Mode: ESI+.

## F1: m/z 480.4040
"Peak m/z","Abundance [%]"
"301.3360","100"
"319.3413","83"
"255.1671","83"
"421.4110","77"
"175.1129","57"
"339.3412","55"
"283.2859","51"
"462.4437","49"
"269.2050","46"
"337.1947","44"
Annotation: No annotation. Retention time: 1661 s.

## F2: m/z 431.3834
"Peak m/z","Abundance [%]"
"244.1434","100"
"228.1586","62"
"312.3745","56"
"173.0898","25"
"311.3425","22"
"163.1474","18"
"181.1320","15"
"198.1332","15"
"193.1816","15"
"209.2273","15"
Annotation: Fragments with one fitting formula: 163.1474 C12H19+. Retention time: 1672 s.

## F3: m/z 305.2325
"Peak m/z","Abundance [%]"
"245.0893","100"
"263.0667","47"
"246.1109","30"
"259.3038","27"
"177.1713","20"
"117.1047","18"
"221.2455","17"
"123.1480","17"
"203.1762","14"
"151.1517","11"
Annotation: No annotation. Retention time: 1585 s.

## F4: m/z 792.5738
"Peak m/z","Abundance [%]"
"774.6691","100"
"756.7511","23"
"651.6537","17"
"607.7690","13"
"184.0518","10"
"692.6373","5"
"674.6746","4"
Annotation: Best ion formula, uncertain: C42H83NO10P+. Much of the strong signal is not assigned to this ion. Retention time: 1785 s.

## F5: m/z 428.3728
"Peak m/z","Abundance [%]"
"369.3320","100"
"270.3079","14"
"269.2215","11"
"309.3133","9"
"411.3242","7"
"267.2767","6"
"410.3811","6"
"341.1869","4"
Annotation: Best ion formula, uncertain: C25H50NO4+. Much of the strong signal is not assigned to this ion. Retention time: 1827 s.

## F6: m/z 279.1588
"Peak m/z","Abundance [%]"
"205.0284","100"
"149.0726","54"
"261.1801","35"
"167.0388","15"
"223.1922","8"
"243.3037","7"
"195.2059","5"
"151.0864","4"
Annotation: Ion formula C16H23O4+; adduct and structure open. This scan alone may not settle the call. Much of the strong signal is not assigned to this ion. Retention time: 1583 s.

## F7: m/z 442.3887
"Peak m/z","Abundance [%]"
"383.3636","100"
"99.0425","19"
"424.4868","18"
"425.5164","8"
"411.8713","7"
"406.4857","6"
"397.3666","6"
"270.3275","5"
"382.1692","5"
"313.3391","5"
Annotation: Best ion formula, uncertain: C26H52NO4+. Much of the strong signal is not assigned to this ion. Retention time: 1744 s.

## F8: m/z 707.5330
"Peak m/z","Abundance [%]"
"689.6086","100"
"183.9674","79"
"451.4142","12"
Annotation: Best ion formula, uncertain: C37H76N2O8P+. Much of the strong signal is not assigned to this ion. Retention time: 1892 s.

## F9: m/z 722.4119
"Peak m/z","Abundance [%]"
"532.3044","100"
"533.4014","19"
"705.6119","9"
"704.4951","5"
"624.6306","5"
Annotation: [M+Na]+ of C42H57N3O6; best candidate, uncertain: Antioxidant TH-1790, Cc1cc(C(C)(C)C)c(O)c(C)c1Cn1c(=O)n(Cc2c(C)cc(C(C)(C)C)c(O)c2C)c(=O)n(Cc2c(C)cc(C(C)(C)C)c(O)c2C)c1=O. Likely class: Benzene and substituted derivatives. This scan alone may not settle the call. Estimated probability 0.53. Retention time: 1805 s.
Candidates for C42H57N3O6 [M+Na]+, with the chance of each: Antioxidant TH-1790, Cc1cc(C(C)(C)C)c(O)c(C)c1Cn1c(=O)n(Cc2c(C)cc(C(C)(C)C)c(O)c2C)c(=O)n(Cc2c(C)cc(C(C)(C)C)c(O)c2C)c1=O (53%); CCc1cc(Cn2c(=O)n(Cc3cc(CC)c(O)c(C(C)(C)C)c3)c(=O)n(Cc3cc(CC)c(O)c(C(C)(C)C)c3)c2=O)cc(C(C)(C)C)c1O (3%); CC(C)c1cc(Cn2c(=O)n(Cc3cc(C(C)C)c(O)c(C(C)C)c3)c(=O)n(Cc3cc(C(C)C)c(O)c(C(C)C)c3)c2=O)cc(C(C)C)c1O (3%); other (41%)

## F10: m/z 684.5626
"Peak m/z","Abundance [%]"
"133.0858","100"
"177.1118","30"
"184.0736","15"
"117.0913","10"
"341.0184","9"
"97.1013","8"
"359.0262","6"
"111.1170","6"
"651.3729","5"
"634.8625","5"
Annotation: Tentatively CCCCCCCCCCCCCCCCCCOCCOCCOCCOCCOCCOCCOCCOCCOCCO or a related isomer (C36H74O10, [M+NH4]+). Likely class: Organooxygen compounds. Estimated probability 0.59. Retention time: 1961 s.
Candidates for C36H74O10 [M+NH4]+, with the chance of each: CCCCCCCCCCCCCCCCCCOCCOCCOCCOCCOCCOCCOCCOCCOCCO (59%); other (41%)

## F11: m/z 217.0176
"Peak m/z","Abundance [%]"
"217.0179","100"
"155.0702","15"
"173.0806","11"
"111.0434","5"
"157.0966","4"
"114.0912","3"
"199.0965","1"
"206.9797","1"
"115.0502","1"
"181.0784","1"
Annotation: Unassigned. Retention time: 1918 s.

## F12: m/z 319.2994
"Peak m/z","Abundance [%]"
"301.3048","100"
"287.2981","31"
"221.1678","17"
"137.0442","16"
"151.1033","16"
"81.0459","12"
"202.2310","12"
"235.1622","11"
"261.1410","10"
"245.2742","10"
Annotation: Ion formula C22H39O+; adduct and structure open. This scan alone may not settle the call. Much of the strong signal is not assigned to this ion. Retention time: 1909 s.

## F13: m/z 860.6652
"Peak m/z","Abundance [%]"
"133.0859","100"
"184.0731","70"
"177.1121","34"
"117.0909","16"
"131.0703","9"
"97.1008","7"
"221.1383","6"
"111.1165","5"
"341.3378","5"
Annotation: Fragments with one fitting formula: 133.0859 C6H13O3+, 131.0703 C6H11O3+, 97.1008 C7H13+. Often a marker: 133.0859 (polyethylene glycol unit); isomers are possible. Retention time: 1825 s.

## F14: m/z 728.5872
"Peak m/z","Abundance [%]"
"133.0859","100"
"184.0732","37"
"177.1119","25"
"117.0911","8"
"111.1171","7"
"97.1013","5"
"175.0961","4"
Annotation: Fragments with one fitting formula: 133.0859 C6H13O3+, 117.0911 C6H13O2+, 111.1171 C8H15+, 97.1013 C7H13+. Often a marker: 133.0859 (polyethylene glycol unit); isomers are possible. Retention time: 1925 s.

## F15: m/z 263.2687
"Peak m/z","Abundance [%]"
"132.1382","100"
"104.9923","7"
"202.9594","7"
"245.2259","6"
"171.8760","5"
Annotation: Best ion formula, uncertain: C14H35N2O2+. Estimated probability 0.74. Retention time: 1952 s.

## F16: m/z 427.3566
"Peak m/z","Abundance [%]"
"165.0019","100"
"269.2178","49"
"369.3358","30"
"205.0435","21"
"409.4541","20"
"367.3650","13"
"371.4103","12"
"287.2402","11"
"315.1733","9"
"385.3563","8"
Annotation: Ion formula C29H47O2+; adduct and structure open. This scan alone may not settle the call. Much of the strong signal is not assigned to this ion. Retention time: 1853 s.

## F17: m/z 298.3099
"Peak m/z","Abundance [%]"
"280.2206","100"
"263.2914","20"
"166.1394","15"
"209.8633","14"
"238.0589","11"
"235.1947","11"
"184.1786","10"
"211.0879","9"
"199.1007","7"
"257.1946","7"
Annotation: Ion formula C19H40NO+; adduct and structure open. Much of the strong signal is not assigned to this ion. Retention time: 1838 s.

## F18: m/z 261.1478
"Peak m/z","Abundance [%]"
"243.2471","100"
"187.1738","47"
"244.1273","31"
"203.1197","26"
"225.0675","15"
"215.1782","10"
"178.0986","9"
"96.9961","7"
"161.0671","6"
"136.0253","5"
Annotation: Best ion formula, uncertain: C16H21O3+. This ion alone may not settle the call. Much of the strong signal is not assigned to this ion. Retention time: 1936 s.

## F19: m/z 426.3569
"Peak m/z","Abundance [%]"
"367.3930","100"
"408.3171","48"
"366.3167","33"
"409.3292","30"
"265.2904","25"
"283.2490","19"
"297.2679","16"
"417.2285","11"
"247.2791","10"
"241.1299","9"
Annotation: Best ion formula, uncertain: C25H48NO4+. Much of the strong signal is not assigned to this ion. Retention time: 1645 s.

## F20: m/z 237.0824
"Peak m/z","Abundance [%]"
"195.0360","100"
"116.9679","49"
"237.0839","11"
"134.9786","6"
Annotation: Reads as calcium adduct ion (CaC8H21O3S+). Estimated probability 0.93. Retention time: 1905 s.

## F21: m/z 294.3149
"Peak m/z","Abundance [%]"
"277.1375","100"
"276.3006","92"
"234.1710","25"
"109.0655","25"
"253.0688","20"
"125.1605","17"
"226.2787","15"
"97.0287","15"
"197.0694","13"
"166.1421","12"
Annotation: No annotation. Retention time: 1601 s.

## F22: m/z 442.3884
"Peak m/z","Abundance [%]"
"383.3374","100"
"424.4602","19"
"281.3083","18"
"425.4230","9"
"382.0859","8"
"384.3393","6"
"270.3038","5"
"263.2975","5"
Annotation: Best ion formula, uncertain: C26H52NO4+. Estimated probability 0.85. Retention time: 1685 s.

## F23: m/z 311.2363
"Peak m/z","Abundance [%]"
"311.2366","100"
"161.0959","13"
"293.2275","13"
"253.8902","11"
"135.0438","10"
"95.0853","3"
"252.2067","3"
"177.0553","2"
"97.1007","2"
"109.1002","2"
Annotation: Best ion formula, uncertain: C22H31O+. Estimated probability 0.82. Retention time: 1854 s.
Candidates, with the chance of each: CC12CCC(O)CC1CCC1C2CCC23CC=CC(=O)C2CCC13 as [M+H-H2O]+ (13%); CC12CCC(O)CC1CCC1C2CCC23C=CC(=O)CC2CCC13 as [M+H-H2O]+ (5%); CCC1CCC2C3CCC4(C)C=CC(=O)C=C4C=C3CCC12C as [M+H]+ (4%); other (78%)

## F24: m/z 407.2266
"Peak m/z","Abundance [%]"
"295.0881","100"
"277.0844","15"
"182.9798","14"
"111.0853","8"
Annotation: Ion formula C20H39O4S2+; adduct and structure open. This scan alone may not settle the call. Much of the strong signal is not assigned to this ion. Retention time: 1839 s.

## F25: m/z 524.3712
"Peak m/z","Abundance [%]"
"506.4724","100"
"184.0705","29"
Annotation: Best ion formula, uncertain: C26H55NO7P+. Much of the strong signal is not assigned to this ion. Retention time: 1764 s.

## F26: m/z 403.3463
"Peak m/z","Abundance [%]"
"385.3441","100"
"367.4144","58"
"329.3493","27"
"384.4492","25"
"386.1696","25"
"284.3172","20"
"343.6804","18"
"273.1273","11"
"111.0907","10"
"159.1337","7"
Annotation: Fragments with one fitting formula: 111.0907 C6H11N2+. Retention time: 1866 s.

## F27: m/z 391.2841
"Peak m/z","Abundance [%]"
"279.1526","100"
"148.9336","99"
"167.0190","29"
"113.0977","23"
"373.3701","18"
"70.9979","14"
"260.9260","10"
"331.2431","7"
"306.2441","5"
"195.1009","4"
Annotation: Best ion formula, uncertain: C24H39O4+. Much of the strong signal is not assigned to this ion. Retention time: 1653 s.

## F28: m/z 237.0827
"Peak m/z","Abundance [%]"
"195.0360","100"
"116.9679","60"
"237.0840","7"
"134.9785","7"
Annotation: Reads as calcium adduct ion (CaC8H21O3S+). Estimated probability 0.93. Retention time: 1581 s.

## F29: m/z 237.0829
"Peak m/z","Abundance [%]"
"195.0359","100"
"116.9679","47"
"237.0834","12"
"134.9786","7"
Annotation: Reads as calcium adduct ion (CaC8H21O3S+). Estimated probability 0.93. Retention time: 1715 s.

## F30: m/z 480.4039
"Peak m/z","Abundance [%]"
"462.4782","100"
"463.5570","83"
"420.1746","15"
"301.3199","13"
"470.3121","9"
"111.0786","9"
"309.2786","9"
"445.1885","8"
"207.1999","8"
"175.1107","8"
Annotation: Best ion formula, uncertain: C29H54NO4+. This scan alone may not settle the call. Much of the strong signal is not assigned to this ion. Retention time: 1791 s.

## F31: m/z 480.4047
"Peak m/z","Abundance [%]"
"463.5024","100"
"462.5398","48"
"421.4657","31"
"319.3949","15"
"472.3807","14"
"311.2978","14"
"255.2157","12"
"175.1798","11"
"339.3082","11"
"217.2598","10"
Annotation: Unknown. Retention time: 1724 s.

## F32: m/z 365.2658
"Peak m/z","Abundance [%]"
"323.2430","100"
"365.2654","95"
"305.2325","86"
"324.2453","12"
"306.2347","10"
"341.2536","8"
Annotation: Not annotated. Retention time: 1612 s.

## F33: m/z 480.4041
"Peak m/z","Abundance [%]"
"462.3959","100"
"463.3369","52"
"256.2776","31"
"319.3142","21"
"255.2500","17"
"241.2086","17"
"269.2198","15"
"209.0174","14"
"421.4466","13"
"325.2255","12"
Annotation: Best ion formula, uncertain: C29H54NO4+. Retention time: 1599 s.

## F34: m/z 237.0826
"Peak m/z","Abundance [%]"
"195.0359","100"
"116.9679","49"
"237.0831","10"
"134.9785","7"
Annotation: Reads as calcium adduct ion (CaC8H21O3S+). Estimated probability 0.93. Retention time: 1643 s.

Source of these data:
Sample origin: Papio anubis
Instrument: LTQ Orbitrap Velos (Thermo Scientific)
This injection: material: fetal cardiac tissue
Data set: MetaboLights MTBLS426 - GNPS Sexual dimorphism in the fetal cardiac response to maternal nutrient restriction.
